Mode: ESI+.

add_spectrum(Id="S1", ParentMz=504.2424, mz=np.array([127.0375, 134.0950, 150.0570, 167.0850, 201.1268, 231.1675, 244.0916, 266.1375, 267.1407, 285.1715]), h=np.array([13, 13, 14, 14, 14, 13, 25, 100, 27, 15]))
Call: Unknown. RT 90 s.

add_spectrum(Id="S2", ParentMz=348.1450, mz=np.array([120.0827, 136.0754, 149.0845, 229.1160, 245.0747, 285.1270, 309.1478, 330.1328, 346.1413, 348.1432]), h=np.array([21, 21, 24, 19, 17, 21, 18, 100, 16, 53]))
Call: Tentative composition C18H22NO6+. RT 91 s.

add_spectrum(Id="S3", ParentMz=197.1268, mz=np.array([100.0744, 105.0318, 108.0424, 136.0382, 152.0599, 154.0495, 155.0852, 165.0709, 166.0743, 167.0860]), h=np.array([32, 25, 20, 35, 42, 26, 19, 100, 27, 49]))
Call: Unassigned. RT 94 s.

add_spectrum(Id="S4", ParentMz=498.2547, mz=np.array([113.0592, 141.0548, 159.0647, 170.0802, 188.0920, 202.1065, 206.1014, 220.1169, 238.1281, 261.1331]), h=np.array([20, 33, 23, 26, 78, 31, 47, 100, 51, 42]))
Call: Candidate ion formulas, none certain: C21H40NO12+ (score 0.62, explains 100%); C28H36NO7+ (score 0.28, explains 100%). If right, neutral C21H39NO12, [M+H]+. If C21H40NO12+: fragments: 261.1331 C12H21O6+, 238.1281 C9H20NO6+, 220.1169 C9H18NO5+, 206.1014 C8H16NO5+, 202.1065 C9H16NO4+, 188.0920 C8H14NO4+, 170.0802 C8H12NO3+, 159.0647 C7H11O4+, 141.0548 C7H9O3+, 113.0592 C6H9O2+. RT 117 s.

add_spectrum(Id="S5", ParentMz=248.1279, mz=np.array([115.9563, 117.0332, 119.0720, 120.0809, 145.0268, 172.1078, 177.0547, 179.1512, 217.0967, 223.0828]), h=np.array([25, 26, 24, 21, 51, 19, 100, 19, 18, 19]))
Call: Tentative composition C14H18NO3+. RT 143 s.

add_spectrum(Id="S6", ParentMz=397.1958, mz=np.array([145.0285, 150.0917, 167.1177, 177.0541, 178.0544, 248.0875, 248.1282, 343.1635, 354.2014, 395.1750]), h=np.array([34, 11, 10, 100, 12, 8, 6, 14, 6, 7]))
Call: C19H29N2O7+; most likely C19H28N2O7 as [M+H]+. No structure assigned. A better scan would help confirm this. RT 151 s.
Peak assignments: 343.1635 C19H23N2O4+ (3 H2O lost); 248.1282 C14H18NO3+; 177.0541 C10H9O3+; 167.1177 C9H15N2O+; 150.0917 C9H12NO+; 145.0285 C9H5O2+

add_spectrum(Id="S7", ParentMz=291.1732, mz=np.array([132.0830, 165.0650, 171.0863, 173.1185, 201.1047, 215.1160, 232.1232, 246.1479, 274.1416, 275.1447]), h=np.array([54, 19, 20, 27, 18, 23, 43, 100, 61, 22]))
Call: Not annotated. RT 157 s.

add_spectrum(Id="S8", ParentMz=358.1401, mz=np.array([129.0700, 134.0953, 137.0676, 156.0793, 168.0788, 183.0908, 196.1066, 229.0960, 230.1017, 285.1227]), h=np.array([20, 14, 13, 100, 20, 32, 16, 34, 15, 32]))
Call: Precursor loses C5H7NO3 to 229.0960. Candidate ion formulas, none certain: C18H20N3O5+ (score 0.53, explains 96%). If right, neutral C18H19N3O5, [M+H]+. If C18H20N3O5+: fragments: 285.1227 C16H17N2O3+, 229.0960 C13H13N2O2+, 196.1066 C9H14N3O2+, 183.0908 C12H11N2+, 168.0788 C12H10N+, 156.0793 C11H10N+, 134.0953 C9H12N+, 129.0700 C10H9+. RT 162 s.

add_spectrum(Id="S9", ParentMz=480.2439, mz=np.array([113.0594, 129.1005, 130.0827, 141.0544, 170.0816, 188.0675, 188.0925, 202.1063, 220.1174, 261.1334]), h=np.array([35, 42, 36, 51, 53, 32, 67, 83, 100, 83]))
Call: Unknown. RT 168 s.

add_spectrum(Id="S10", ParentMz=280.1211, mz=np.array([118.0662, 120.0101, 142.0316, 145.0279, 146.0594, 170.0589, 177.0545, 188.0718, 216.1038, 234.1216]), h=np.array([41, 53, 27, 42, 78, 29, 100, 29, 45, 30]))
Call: Precursor loses CH2O2 + H2O to 216.1038, C6H10O5 to 118.0662. Candidate ion formulas, none certain: C11H22NO5S+ (score 0.27, explains 87%). RT 170 s.

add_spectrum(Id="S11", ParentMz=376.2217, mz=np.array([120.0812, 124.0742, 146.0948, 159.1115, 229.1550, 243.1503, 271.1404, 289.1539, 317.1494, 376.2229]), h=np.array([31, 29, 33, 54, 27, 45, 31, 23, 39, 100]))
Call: Precursor loses C3H9N to 317.1494. RT 177 s.

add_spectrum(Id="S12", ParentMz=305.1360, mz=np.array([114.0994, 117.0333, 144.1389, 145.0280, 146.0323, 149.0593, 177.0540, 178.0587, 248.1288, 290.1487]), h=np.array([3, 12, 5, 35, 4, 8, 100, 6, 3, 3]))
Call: Unknown. RT 187 s.

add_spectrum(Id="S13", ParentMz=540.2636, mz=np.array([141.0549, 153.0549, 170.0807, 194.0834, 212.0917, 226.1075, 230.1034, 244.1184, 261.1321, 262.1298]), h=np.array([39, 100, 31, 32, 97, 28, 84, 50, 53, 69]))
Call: Candidate ion formulas, none certain: C27H42NO8S+ (score 0.22, explains 96%). RT 187 s.

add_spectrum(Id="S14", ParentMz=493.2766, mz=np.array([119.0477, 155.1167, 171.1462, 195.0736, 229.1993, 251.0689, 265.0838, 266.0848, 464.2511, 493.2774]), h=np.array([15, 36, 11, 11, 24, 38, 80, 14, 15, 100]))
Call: Not annotated. RT 201 s.

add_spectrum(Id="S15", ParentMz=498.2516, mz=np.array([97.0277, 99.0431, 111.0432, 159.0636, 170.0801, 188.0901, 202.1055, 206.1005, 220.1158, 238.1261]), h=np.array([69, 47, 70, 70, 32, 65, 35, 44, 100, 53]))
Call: Candidate ion formulas, none certain: C21H40NO12+ (score 0.63, explains 97%); C28H36NO7+ (score 0.34, explains 97%). If right, neutral C21H39NO12, [M+H]+. If C21H40NO12+: fragments: 238.1261 C9H20NO6+, 220.1158 C9H18NO5+, 206.1005 C8H16NO5+, 202.1055 C9H16NO4+, 188.0901 C8H14NO4+, 170.0801 C8H12NO3+, 159.0636 C7H11O4+, 111.0432 C6H7O2+, 99.0431 C5H7O2+, 97.0277 C5H5O2+. RT 203 s.

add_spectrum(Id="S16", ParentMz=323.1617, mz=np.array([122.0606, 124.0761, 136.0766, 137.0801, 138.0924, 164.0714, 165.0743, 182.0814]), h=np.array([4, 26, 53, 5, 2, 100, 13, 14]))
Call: Tentative composition C16H23N2O5+. RT 223 s.
Peak assignments: 182.0814 C9H12NO3+; 164.0714 C9H10NO2+; 136.0766 C8H10NO+; 124.0761 C7H10NO+

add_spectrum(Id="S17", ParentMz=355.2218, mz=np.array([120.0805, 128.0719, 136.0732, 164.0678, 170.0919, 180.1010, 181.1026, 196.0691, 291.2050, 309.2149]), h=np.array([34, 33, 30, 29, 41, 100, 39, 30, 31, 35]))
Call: Precursor loses CH2O2 to 309.2149, CH2O2 + H2O to 291.2050. Candidate ion formulas, none certain: C18H31N2O5+ (score 0.54, explains 77%). If right, neutral C18H30N2O5, [M+H]+. If C18H31N2O5+: fragment formulas: 309.2149 C17H29N2O3+, 291.2050 C17H27N2O2+, 180.1010 C10H14NO2+, 128.0719 C6H10NO2+, 120.0805 C8H10N+. RT 229 s.

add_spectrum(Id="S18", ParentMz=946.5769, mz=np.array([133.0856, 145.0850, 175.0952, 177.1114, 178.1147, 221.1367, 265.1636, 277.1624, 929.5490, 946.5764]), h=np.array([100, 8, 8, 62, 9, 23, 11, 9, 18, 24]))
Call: Tentative composition C41H88NO22+. RT 275 s.
Structure candidates for C41H84O22 [M+NH4]+, most likely first: 0.17 OCCOCCOCCOCCOCCOCCOCCOCCOCCOCCOCOCCOCCOCCOCCOCCOCCOCCOCCOCCOCCO; 0.83 other
Peak assignments: 946.5764 precursor; 929.5490 C41H85O22+ (NH3 lost); 277.1624 C13H25O6+; 265.1636 C12H25O6+; 221.1367 C10H21O5+; 177.1114 C8H17O4+; 175.0952 C8H15O4+; 145.0850 C7H13O3+; 133.0856 C6H13O3+

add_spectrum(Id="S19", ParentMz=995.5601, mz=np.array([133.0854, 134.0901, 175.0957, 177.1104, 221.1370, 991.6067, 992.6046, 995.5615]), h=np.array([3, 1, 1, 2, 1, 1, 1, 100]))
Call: Tentative composition C52H83O18+. RT 279 s.
Structure candidates for C52H82O18 [M+H]+, most likely first: 0.10 c1ccc(COCCOCCOCCOCCOCCOCCOCCOCCOc2ccccc2OCCOCCOCCOCCOCCOCCOCCOCCOCc2ccccc2)cc1; 0.90 other
Peak assignments: 995.5615 precursor; 221.1370 C10H21O5+; 177.1104 C8H17O4+; 175.0957 C8H15O4+; 133.0854 C6H13O3+

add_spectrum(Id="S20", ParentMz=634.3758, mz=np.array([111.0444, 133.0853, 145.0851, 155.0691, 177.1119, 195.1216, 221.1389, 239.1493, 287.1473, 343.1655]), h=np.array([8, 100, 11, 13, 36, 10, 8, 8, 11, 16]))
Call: Candidate ion formulas, none certain: C38H52NO7+ (score 0.12, explains 96%). RT 293 s.

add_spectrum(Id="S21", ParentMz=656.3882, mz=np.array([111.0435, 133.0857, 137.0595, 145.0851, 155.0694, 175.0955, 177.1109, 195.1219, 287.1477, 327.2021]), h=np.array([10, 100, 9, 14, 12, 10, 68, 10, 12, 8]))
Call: Candidate ion formulas, none certain: C30H58NO14+ (score 0.17, explains 100%). RT 296 s.

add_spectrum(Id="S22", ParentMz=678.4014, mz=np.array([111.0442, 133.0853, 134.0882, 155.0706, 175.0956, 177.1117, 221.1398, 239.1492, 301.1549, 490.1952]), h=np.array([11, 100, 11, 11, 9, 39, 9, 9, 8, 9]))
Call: Candidate ion formulas, none certain: C40H56NO8+ (score 0.10, explains 95%). RT 300 s.

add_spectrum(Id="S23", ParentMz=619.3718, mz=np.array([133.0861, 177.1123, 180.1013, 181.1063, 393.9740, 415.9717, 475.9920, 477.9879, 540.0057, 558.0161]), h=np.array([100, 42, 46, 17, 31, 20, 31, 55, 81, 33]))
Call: Tentative composition C31H49N6O7+. What was isolated is the M+2 isotope of that ion. RT 303 s.

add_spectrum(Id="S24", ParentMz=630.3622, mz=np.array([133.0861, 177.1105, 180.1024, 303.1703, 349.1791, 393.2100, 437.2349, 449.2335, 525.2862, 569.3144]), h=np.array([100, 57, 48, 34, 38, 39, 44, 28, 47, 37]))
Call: Candidate ion formulas, none certain: C35H52NO9+ (score 0.12, explains 92%); C33H53NNaO9+ (score 0.10, explains 96%). RT 303 s.

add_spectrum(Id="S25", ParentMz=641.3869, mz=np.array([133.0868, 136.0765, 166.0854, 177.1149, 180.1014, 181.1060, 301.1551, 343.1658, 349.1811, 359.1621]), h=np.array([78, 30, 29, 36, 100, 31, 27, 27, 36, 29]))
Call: No confident match or formula. RT 306 s.

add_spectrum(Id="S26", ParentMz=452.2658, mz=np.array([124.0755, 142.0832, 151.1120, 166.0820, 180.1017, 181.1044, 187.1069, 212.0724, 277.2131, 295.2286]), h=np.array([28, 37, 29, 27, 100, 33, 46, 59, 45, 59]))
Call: Not annotated. RT 311 s.

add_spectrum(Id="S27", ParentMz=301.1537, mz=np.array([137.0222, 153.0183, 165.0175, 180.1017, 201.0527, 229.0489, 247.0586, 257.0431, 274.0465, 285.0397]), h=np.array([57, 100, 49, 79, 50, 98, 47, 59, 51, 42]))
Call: Unassigned. RT 322 s.

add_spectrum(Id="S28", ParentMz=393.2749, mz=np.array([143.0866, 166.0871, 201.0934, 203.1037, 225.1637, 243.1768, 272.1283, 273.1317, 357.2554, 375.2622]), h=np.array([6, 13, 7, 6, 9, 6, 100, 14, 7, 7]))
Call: Candidate ion formulas, none certain: C22H37N2O4+ (score 0.50, explains 55%). If right, neutral C22H36N2O4, [M+H]+. If C22H37N2O4+: fragment formulas: 375.2622 C22H35N2O3+, 357.2554 C22H33N2O2+, 243.1768 C17H23O+, 203.1037 C8H15N2O4+, 166.0871 C9H12NO2+, 143.0866 C11H11+. RT 352 s.

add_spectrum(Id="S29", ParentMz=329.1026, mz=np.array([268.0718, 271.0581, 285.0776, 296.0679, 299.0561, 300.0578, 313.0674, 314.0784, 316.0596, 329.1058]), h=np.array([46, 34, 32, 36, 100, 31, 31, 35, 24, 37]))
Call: C18H17O6+; most likely C18H16O6 as [M+H]+. No structure assigned. RT 356 s.
Structure candidates for C18H16O6 [M+H]+, most likely first: 0.07 4'-Hydroxy-5,6,7-trimethoxyflavone, COc1cc2oc(-c3ccc(O)cc3)cc(=O)c2c(OC)c1OC; 0.05 6-hydroxy-2-(2,3,4-trimethoxyphenyl)chromen-4-one, COc1ccc(-c2cc(=O)c3cc(O)ccc3o2)c(OC)c1OC; 0.04 7-Hydroxy-2-(3,4,5-trimethoxyphenyl)-4H-chromen-4-one, COc1cc(-c2cc(=O)c3ccc(O)cc3o2)cc(OC)c1OC; 0.84 other
Peak assignments: 313.0674 C17H13O6+ (CH4 lost); 299.0561 C16H11O6+ (C2H6 lost); 285.0776 C16H13O5+ (C2H4O lost); 271.0581 C15H11O5+ (C3H6O lost)

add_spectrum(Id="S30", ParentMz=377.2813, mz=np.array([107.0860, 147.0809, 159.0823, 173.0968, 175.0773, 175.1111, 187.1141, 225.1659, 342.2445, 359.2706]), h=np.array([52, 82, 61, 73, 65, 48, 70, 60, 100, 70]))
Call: Tentative composition C22H37N2O3+. A better scan would help confirm this. RT 360 s.
Peak assignments: 359.2706 C22H35N2O2+ (H2O lost); 342.2445 C22H32NO2+ (H2O + NH3 lost); 175.1111 C12H15O+; 173.0968 C12H13O+; 147.0809 C10H11O+; 107.0860 C8H11+

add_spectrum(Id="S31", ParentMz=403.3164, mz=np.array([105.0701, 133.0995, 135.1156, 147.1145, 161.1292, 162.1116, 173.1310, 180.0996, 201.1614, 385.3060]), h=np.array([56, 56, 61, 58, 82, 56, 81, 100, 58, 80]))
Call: Precursor loses H2O to 385.3060. Candidate ion formulas, none certain: C21H43N2O5+ (score 0.89, explains 95%). If right, neutral C21H42N2O5, [M+H]+. If C21H43N2O5+: peaks explained: 385.3060 C21H41N2O4+, 173.1310 C13H17+, 162.1116 C7H16NO3+, 161.1292 C7H17N2O2+, 135.1156 C10H15+, 133.0995 C10H13+, 105.0701 C8H9+. RT 376 s.

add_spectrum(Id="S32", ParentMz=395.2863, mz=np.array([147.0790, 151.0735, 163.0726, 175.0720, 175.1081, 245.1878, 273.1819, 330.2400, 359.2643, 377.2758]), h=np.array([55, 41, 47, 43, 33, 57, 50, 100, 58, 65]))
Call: Precursor loses H2O to 377.2758, 2 H2O to 359.2643. RT 378 s.

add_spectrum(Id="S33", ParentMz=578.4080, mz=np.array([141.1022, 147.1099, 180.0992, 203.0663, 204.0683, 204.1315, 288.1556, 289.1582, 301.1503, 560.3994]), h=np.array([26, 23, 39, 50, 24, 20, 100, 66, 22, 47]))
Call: Precursor loses H2O to 560.3994. RT 382 s.

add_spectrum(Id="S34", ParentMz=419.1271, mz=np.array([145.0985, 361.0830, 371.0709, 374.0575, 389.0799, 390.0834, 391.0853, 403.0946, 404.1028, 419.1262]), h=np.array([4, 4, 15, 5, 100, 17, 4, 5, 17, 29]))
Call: Candidate ion formulas, none certain: C20H23N2O6S+ (score 0.11, explains 90%). RT 383 s.

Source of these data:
Organisms in the study include: Homo sapiens, Rattus norvegicus
Instrument: maXis
Preparation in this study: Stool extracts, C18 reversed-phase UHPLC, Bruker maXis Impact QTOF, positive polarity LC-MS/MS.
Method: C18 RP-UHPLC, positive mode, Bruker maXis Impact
Material: stool
Data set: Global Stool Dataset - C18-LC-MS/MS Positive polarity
